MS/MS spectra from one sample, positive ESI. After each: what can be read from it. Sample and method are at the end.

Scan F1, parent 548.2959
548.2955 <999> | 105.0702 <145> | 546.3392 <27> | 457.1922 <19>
Tentative composition C24H48NNaO9P+. This ion alone may not settle the call. Elutes at 16.5 min.
Assigned peaks: 105.0702 = C8H9+; 548.2955 = C24H48NNaO9P+ (precursor)

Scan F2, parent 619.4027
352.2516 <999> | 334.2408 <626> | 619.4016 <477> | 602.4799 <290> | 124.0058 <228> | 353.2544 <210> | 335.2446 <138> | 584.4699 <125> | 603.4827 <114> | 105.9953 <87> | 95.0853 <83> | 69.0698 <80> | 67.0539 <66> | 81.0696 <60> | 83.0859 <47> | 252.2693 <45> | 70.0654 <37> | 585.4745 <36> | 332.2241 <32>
By mass alone: 95.0853 C7H11+, 81.0696 C6H9+, 69.0698 C5H9+, 67.0539 C5H7+. Elutes at 16.8 min.

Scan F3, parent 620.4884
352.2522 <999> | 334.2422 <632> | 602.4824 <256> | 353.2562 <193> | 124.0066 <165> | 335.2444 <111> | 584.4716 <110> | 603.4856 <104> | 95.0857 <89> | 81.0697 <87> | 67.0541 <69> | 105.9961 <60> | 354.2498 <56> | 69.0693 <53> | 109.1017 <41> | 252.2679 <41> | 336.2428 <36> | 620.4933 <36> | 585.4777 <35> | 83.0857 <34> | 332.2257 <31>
Likely formula C34H69NO6S ([M+H]+, ion C34H70NO6S+). Class: Fatty Acyls. Elutes at 16.9 min.
Possible structures for C34H69NO6S [M+H]+ (probability): Sulfobacin A, CC(C)CCCCCCCCCCCC(O)CC(=O)NC(CS(=O)(=O)O)C(O)CCCCCCCCCCCC(C)C: 30%; CCCCCCCCCCCCCCCC(O)C(=O)NC(CS(=O)(=O)O)C(O)CCCCCCCCCCCCCC: 15%; CC(C)CCCCCCCCCCCCC(O)C(=O)NC(CS(=O)(=O)O)C(O)CCCCCCCCCCCC(C)C (in silico): 4%; none of these: 51%
Assigned peaks: 67.0541 = C5H7+; 69.0693 = C5H9+; 81.0697 = C6H9+; 95.0857 = C7H11+; 105.9961 = C2H4NO2S+; 109.1017 = C8H13+; 124.0066 = C2H6NO3S+; 252.2679 = C17H34N+; 334.2422 = C17H36NO3S+; 352.2522 = C17H38NO4S+; 584.4716 = C34H66NO4S+ (loss of 2 H2O); 602.4824 = C34H68NO5S+ (loss of H2O); 620.4933 = C34H70NO6S+ (precursor)

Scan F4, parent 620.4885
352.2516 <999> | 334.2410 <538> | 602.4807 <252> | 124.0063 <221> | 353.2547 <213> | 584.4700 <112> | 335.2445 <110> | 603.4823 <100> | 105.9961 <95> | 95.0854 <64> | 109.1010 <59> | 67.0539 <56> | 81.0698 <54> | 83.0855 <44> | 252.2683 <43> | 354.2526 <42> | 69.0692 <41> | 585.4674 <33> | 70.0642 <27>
Likely formula C34H69NO6S ([M+H]+, ion C34H70NO6S+). Class: Fatty Acyls. Elutes at 16.9 min.
Possible structures for C34H69NO6S [M+H]+ (probability): Sulfobacin A, CC(C)CCCCCCCCCCCC(O)CC(=O)NC(CS(=O)(=O)O)C(O)CCCCCCCCCCCC(C)C: 30%; CCCCCCCCCCCCCCCC(O)C(=O)NC(CS(=O)(=O)O)C(O)CCCCCCCCCCCCCC: 15%; CC(C)CCCCCCCCCCCCC(O)C(=O)NC(CS(=O)(=O)O)C(O)CCCCCCCCCCCC(C)C (in silico): 4%; none of these: 51%
Assigned peaks: 67.0539 = C5H7+; 69.0692 = C5H9+; 81.0698 = C6H9+; 83.0855 = C6H11+; 95.0854 = C7H11+; 105.9961 = C2H4NO2S+; 109.1010 = C8H13+; 124.0063 = C2H6NO3S+; 252.2683 = C17H34N+; 334.2410 = C17H36NO3S+; 352.2516 = C17H38NO4S+; 584.4700 = C34H66NO4S+ (loss of 2 H2O); 602.4807 = C34H68NO5S+ (loss of H2O)

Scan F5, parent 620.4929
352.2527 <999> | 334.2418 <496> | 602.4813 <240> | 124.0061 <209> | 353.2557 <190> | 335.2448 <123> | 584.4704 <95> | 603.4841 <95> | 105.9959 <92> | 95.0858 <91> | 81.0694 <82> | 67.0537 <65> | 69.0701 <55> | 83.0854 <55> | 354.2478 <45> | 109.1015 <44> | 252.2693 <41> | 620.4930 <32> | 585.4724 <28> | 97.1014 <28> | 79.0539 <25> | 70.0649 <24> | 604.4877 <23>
Losses from the precursor: H2O to 602.4813. By mass alone: 95.0858 C7H11+, 83.0854 C6H11+, 81.0694 C6H9+, 69.0701 C5H9+, 67.0537 C5H7+. Elutes at 17.1 min.

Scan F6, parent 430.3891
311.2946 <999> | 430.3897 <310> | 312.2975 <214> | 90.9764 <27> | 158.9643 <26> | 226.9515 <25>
Tentatively bis(2-hydroxyethyl)-methyl-(2-octadecanoyloxyethyl)azanium, CCCCCCCCCCCCCCCCCC(=O)OCC[N+](C)(CCO)CCO or a related isomer (C25H52NO4, [M]+). Elutes at 17.4 min.
Possible structures (probability): bis(2-hydroxyethyl)-methyl-(2-octadecanoyloxyethyl)azanium, CCCCCCCCCCCCCCCCCC(=O)OCC[N+](C)(CCO)CCO as [M]+: 62%; 2-(2-prop-2-enoxyethoxy)ethyl octadecanoate, C=CCOCCOCCOC(=O)CCCCCCCCCCCCCCCCC as [M+NH4]+: 4%; 2-[2-[2-(methylamino)ethoxy]ethoxy]ethyl octadecanoate, CCCCCCCCCCCCCCCCCC(=O)OCCOCCOCCNC as [M+H]+: 3%; none of these: 31%
Assigned peaks: 311.2946 = C20H39O2+ (loss of C5H13NO2); 430.3897 = C25H52NO4+ (precursor)

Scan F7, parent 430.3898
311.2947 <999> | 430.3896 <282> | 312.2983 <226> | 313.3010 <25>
Tentatively bis(2-hydroxyethyl)-methyl-(2-octadecanoyloxyethyl)azanium, CCCCCCCCCCCCCCCCCC(=O)OCC[N+](C)(CCO)CCO or a related isomer (C25H52NO4, [M]+). Elutes at 17.4 min.
Possible structures (probability): bis(2-hydroxyethyl)-methyl-(2-octadecanoyloxyethyl)azanium, CCCCCCCCCCCCCCCCCC(=O)OCC[N+](C)(CCO)CCO as [M]+: 62%; 2-(2-prop-2-enoxyethoxy)ethyl octadecanoate, C=CCOCCOCCOC(=O)CCCCCCCCCCCCCCCCC as [M+NH4]+: 4%; 2-[2-[2-(methylamino)ethoxy]ethoxy]ethyl octadecanoate, CCCCCCCCCCCCCCCCCC(=O)OCCOCCOCCNC as [M+H]+: 3%; none of these: 31%
Assigned peaks: 311.2947 = C20H39O2+ (loss of C5H13NO2); 430.3896 = C25H52NO4+ (precursor)

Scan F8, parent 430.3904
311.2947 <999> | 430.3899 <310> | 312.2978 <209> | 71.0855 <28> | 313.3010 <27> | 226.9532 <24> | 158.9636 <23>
Tentatively bis(2-hydroxyethyl)-methyl-(2-octadecanoyloxyethyl)azanium, CCCCCCCCCCCCCCCCCC(=O)OCC[N+](C)(CCO)CCO or a related isomer (C25H52NO4, [M]+). Elutes at 17.5 min.
Possible structures (probability): bis(2-hydroxyethyl)-methyl-(2-octadecanoyloxyethyl)azanium, CCCCCCCCCCCCCCCCCC(=O)OCC[N+](C)(CCO)CCO as [M]+: 62%; 2-(2-prop-2-enoxyethoxy)ethyl octadecanoate, C=CCOCCOCCOC(=O)CCCCCCCCCCCCCCCCC as [M+NH4]+: 4%; 2-[2-[2-(methylamino)ethoxy]ethoxy]ethyl octadecanoate, CCCCCCCCCCCCCCCCCC(=O)OCCOCCOCCNC as [M+H]+: 3%; none of these: 31%
Assigned peaks: 311.2947 = C20H39O2+ (loss of C5H13NO2); 430.3899 = C25H52NO4+ (precursor)

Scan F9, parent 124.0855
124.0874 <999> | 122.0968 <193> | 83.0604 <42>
Likely formula C6H9N3 ([M+H]+, ion C6H10N3+). Elutes at 17.9 min.

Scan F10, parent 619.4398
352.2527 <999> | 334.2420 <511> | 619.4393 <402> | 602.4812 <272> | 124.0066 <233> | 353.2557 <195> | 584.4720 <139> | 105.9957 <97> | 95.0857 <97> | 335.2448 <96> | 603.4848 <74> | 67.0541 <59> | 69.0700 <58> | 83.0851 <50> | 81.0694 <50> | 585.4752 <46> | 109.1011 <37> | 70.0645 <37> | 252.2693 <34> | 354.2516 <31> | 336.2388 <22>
By mass alone: 95.0857 C7H11+, 83.0851 C6H11+, 81.0694 C6H9+, 69.0700 C5H9+, 67.0541 C5H7+. Elutes at 17.9 min.

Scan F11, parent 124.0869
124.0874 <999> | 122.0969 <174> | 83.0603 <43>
Tentative composition C6H10N3+. Elutes at 18.0 min.

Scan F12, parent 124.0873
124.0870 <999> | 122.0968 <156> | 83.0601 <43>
Tentative composition C6H10N3+. Elutes at 18.2 min.

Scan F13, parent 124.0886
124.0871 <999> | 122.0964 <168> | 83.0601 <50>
Tentative composition C6H10N3+. Elutes at 18.3 min.

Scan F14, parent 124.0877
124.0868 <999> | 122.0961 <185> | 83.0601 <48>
Tentative composition C6H10N3+. Elutes at 19.0 min.

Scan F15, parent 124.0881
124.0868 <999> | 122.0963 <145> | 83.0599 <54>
Tentative composition C6H10N3+. Elutes at 19.1 min.

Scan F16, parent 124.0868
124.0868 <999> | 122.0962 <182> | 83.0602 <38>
Tentative composition C6H10N3+. Elutes at 19.2 min.

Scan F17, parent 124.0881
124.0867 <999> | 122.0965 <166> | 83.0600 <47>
Tentative composition C6H10N3+. Elutes at 19.3 min.

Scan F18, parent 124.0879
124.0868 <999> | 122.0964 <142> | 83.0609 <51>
Tentative composition C6H10N3+. Elutes at 19.3 min.

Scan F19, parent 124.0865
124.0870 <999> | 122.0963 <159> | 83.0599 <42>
Tentative composition C6H10N3+. Elutes at 19.5 min.

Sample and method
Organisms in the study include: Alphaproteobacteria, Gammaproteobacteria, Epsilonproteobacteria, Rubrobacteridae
Instrument: maXis
Extract: acetone extract of biomass
Method: C18 reversed phase, positive ESI, maXis QToF
Material: bacterial cells
Data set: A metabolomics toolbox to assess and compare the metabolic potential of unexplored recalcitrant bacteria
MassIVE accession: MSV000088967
